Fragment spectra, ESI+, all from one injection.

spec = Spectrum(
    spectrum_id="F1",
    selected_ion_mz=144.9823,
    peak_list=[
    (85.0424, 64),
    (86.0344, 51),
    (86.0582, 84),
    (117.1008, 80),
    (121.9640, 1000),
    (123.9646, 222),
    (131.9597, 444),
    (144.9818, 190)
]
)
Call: Reads as inorganic or metal-containing ion. Confidence 0.80. RT = 8.8 min

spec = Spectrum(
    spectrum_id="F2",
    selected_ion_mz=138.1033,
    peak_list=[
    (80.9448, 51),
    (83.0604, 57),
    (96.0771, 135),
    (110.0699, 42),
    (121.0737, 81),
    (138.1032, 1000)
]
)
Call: Ion formula C7H12N3+; adduct and structure open. This scan alone may not settle the call. RT = 8.9 min

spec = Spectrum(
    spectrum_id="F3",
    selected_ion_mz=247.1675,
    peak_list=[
    (80.0512, 46),
    (107.9682, 67),
    (124.0859, 1000, "C6H10N3+"),
    (125.0902, 143),
    (146.0587, 48),
    (148.0889, 76),
    (158.0620, 46),
    (176.1138, 54),
    (182.9422, 52),
    (247.1657, 221, "C12H19N6+ precursor")
]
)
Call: Best ion formula, uncertain: C12H19N6+. This scan alone may not settle the call. Confidence 0.90. RT = 9.0 min

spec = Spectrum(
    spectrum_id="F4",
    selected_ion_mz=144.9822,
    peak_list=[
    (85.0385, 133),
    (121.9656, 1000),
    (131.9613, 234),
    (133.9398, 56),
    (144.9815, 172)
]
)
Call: Best ion formula, uncertain: C2H7ClO3P+. This scan alone may not settle the call. Much of the strong signal is not assigned to this ion. RT = 9.3 min

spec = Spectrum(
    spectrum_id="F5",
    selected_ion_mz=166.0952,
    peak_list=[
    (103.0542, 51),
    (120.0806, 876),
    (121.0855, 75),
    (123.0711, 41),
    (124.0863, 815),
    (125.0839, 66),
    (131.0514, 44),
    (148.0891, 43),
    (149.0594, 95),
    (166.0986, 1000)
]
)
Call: By mass alone: 124.0863 C6H10N3+. Formula: undetermined. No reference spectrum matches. RT = 9.3 min

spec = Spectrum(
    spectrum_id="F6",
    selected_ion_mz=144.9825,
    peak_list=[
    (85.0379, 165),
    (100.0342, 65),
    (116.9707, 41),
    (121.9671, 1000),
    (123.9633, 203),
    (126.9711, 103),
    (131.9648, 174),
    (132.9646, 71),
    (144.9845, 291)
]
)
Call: Reads as inorganic or metal-containing ion. Confidence 0.80. RT = 9.3 min

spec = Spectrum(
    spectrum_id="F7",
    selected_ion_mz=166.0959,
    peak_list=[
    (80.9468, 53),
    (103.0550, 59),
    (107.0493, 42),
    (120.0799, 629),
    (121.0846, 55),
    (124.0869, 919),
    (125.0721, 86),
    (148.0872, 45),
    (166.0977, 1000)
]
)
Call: By mass alone: 124.0869 C6H10N3+, 120.0799 C8H10N+. Often a marker: 120.0799 (phenylalanine immonium); isomers are possible. Formula: undetermined. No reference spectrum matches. RT = 9.4 min

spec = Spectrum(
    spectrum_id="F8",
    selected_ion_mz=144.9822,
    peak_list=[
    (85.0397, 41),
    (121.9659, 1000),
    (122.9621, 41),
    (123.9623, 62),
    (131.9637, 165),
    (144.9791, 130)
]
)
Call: Reads as inorganic or metal-containing ion. Confidence 0.80. RT = 9.4 min

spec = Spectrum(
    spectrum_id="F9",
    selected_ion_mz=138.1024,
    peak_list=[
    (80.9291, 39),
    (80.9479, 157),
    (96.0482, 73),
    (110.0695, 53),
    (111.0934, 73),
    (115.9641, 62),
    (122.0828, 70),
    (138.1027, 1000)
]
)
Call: Ion formula C7H12N3+; adduct and structure open. This scan alone may not settle the call. RT = 9.4 min

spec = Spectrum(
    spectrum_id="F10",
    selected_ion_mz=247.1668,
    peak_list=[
    (80.9288, 53),
    (80.9491, 357),
    (87.0982, 57),
    (107.0613, 114),
    (124.0859, 1000, "C6H10N3+"),
    (125.0799, 74),
    (165.1004, 98),
    (189.1149, 94),
    (206.1428, 96),
    (247.1673, 63, "C12H19N6+ precursor")
]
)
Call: Best ion formula, uncertain: C12H19N6+. This scan alone may not settle the call. Confidence 0.90. RT = 9.5 min

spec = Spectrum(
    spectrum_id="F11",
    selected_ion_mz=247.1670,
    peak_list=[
    (80.9480, 136),
    (124.0875, 1000, "C6H10N3+"),
    (125.0901, 111),
    (127.0792, 49),
    (177.0007, 52),
    (177.1153, 46),
    (189.1154, 76)
]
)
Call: Ion formula C12H19N6+; adduct and structure open. This scan alone may not settle the call. Confidence 0.92. RT = 9.5 min

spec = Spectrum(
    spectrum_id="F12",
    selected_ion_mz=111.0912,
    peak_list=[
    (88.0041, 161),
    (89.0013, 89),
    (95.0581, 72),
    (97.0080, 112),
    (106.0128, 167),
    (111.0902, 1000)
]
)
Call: Best ion formula, uncertain: C6H11N2+. This scan alone may not settle the call. RT = 9.8 min

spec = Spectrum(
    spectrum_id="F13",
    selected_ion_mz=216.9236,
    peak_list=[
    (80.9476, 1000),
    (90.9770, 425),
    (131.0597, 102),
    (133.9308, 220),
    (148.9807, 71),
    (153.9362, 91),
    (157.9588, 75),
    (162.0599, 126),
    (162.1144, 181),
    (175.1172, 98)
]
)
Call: Reads as inorganic or metal-containing ion. Confidence 0.65. RT = 9.8 min

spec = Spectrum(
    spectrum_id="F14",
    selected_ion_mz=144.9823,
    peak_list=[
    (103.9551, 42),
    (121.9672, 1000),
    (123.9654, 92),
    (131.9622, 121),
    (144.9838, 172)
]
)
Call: Reads as inorganic or metal-containing ion. Confidence 0.80. RT = 9.8 min

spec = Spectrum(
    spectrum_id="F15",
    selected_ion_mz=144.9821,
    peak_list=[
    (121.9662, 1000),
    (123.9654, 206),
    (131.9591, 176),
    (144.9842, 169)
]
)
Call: Reads as inorganic or metal-containing ion. Confidence 0.80. RT = 9.9 min

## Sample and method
Sample origin: Escherichia coli
Mass spectrometer: maXis 4G
Preparation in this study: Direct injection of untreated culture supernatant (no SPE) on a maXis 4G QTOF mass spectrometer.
Method: direct injection, maXis 4G
Setting: American Gut bloom isolates
Extract: untreated, no SPE
Material: culture supernatant
Project: AMG Bloom Attack untreated supernatant
Keywords: bloom, bacteria, cultures
